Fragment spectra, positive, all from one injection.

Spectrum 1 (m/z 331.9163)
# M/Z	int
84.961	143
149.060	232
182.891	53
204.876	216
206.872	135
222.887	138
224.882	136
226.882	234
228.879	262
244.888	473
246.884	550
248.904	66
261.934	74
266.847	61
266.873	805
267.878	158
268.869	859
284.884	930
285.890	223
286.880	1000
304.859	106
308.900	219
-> Reads as inorganic or metal-containing ion. RT = 474 s

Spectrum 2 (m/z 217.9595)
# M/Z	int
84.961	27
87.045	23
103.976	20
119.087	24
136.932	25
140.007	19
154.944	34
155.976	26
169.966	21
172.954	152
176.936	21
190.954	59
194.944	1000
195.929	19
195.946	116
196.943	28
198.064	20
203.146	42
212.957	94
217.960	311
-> Reads as inorganic or metal-containing ion. RT = 494 s

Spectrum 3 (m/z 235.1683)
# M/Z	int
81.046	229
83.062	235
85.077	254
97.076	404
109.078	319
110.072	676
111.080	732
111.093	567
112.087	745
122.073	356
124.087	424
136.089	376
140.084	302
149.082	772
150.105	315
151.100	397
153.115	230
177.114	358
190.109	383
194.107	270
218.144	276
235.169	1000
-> Low-mass fragments fit 124.087 C6H10N3+, 112.087 C5H10N3+, 110.072 C5H8N3+. RT = 456 s

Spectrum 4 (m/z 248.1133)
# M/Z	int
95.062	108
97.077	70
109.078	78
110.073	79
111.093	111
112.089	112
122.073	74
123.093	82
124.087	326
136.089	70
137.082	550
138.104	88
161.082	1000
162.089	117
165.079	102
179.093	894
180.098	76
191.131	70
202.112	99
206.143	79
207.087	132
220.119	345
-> Mass differences fit CO to 220.119. Low-mass fragments fit 124.087 C6H10N3+. RT = 459 s

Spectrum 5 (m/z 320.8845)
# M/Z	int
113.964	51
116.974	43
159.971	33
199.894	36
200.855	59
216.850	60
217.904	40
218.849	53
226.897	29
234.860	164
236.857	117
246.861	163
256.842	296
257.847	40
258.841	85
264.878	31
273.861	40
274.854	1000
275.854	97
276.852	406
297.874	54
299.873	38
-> Reads as inorganic or metal-containing ion. RT = 470 s

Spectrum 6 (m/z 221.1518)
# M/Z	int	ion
85.077	207	C4H9N2+
97.076	258	C5H9N2+
109.078	198
110.072	423	C5H8N3+
111.092	383	C6H11N2+
112.087	1000	C5H10N3+
122.071	271	C6H8N3+ (C4H9N3 lost)
124.089	223
134.073	198
136.087	293	C7H10N3+ (C3H7N3 lost)
137.084	300
138.103	471	C7H12N3+ (C3H5N3 lost)
151.100	192
157.008	198
162.103	210	C9H12N3+ (CH5N3 lost)
163.097	292
176.093	207	C8H10N5+ (C2H7N lost)
177.114	270
179.093	222
179.132	265
205.148	219
221.153	476	C10H17N6+ precursor
-> Best ion formula, uncertain: C10H17N6+. This spectrum alone may not be enough to confirm it. RT = 454 s

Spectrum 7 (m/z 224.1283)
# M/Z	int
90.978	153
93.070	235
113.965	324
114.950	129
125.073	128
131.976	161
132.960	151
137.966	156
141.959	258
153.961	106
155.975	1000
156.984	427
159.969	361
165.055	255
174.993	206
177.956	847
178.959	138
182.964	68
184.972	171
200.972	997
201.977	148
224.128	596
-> Best ion formula, uncertain: C12H18NO3+. This spectrum alone may not be enough to confirm it. Much of the strong signal is not assigned to this ion. RT = 513 s

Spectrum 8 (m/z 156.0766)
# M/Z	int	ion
85.077	54	C4H9N2+ (C2HNO2 lost)
86.061	23
87.056	94	C3H7N2O+ (C3H3NO lost)
87.092	53
95.061	26
96.081	21
97.076	132	C5H9N2+ (CHNO2 lost)
98.073	29
98.097	99
109.076	46
110.072	1000	C5H8N3+ (CH2O2 lost)
111.076	50
111.092	112
112.088	74	C5H10N3+ (CO2 lost)
112.112	26
113.071	28
113.108	59
114.067	43	C4H8N3O+ (C2H2O lost)
114.103	129
138.102	92
139.125	70
140.118	65
-> [M+H]+ of C6H9N3O2; best candidate, uncertain: histidine, NC(Cc1c[nH]cn1)C(=O)O. RT = 452 s.
Structure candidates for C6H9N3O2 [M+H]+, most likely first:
histidine, NC(Cc1c[nH]cn1)C(=O)O 54%
something else 46%

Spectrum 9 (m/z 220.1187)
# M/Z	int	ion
85.077	220	C4H9N2+
95.061	226	C5H7N2+
97.076	240	C5H9N2+
109.076	230	C6H9N2+
110.072	551	C5H8N3+
111.092	429	C6H11N2+
112.087	1000	C5H10N3+
124.088	194
134.073	207
136.087	476	C7H10N3+ (C3H4N2O lost)
137.082	590	C6H9N4+ (C4H5NO lost)
138.102	487	C7H12N3+ (C3H2N2O lost)
151.100	189
161.082	243	C8H9N4+ (C2H5NO lost)
162.105	286
163.100	229
175.099	184	C9H11N4+ (CH3NO lost)
177.113	332
178.111	420
179.093	653	C8H11N4O+ (C2H3N lost)
179.129	248
204.125	202
-> Best ion formula, uncertain: C10H14N5O+. RT = 451 s

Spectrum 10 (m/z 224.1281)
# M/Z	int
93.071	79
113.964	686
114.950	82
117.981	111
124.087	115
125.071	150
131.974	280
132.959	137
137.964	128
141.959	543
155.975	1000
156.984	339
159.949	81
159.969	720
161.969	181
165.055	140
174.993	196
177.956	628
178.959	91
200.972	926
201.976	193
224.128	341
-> Best ion formula, uncertain: C12H18NO3+. This spectrum alone may not be enough to confirm it. Much of the strong signal is not assigned to this ion. RT = 488 s

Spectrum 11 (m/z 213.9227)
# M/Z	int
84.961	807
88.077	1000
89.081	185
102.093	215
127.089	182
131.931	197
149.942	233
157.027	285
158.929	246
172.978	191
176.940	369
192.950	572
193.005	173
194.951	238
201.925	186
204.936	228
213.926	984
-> Reads as inorganic or metal-containing ion. RT = 521 s

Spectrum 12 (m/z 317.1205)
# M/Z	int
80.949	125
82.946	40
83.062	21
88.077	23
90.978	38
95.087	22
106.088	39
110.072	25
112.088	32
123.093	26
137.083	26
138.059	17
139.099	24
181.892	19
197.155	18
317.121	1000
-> Best ion formula, uncertain: C12H22NaO8+. This spectrum alone may not be enough to confirm it. RT = 452 s

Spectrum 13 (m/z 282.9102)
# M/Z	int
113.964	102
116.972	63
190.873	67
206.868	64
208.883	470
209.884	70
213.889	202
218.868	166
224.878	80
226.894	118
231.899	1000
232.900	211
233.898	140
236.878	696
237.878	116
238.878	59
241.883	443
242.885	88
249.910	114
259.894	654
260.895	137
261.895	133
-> Reads as inorganic or metal-containing ion. RT = 469 s

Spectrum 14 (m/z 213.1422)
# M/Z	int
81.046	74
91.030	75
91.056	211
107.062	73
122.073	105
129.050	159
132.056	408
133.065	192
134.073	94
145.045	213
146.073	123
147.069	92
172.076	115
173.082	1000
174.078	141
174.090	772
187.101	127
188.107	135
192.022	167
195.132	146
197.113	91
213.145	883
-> Mass differences fit H2O to 195.132. RT = 460 s

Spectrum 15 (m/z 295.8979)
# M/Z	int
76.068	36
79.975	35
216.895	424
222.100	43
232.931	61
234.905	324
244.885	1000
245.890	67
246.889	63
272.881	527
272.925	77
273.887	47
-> Reads as inorganic or metal-containing ion. RT = 504 s

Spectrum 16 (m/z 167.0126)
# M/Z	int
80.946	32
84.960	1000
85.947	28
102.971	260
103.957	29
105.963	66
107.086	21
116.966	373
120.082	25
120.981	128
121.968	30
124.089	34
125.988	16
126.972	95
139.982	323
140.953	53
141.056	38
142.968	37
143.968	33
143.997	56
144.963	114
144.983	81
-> Reads as inorganic or metal-containing ion. RT = 518 s

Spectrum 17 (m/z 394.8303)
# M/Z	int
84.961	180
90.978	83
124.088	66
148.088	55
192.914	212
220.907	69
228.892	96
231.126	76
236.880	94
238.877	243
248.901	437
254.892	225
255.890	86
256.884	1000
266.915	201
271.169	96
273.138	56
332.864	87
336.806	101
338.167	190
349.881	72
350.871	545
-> Reads as inorganic or metal-containing ion. RT = 474 s

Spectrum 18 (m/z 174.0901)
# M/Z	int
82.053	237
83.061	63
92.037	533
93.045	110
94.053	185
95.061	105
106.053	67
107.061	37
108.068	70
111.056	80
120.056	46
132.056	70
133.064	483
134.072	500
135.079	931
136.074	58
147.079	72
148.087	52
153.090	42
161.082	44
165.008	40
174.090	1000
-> Low-mass fragments fit 134.072 C7H8N3+, 132.056 C7H6N3+. RT = 456 s

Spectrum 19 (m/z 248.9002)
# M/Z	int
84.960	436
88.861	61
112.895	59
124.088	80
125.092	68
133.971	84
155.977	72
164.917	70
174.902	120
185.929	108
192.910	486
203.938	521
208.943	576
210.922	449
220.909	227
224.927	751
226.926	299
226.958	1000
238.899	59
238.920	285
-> Reads as inorganic or metal-containing ion. RT = 499 s

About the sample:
Species: Homo sapiens
Mass spectrometer: Q Exactive
Preparation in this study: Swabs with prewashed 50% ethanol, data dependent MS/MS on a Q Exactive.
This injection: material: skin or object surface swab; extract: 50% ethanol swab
Study: MS Group 4 Person 4.1 through 4.4
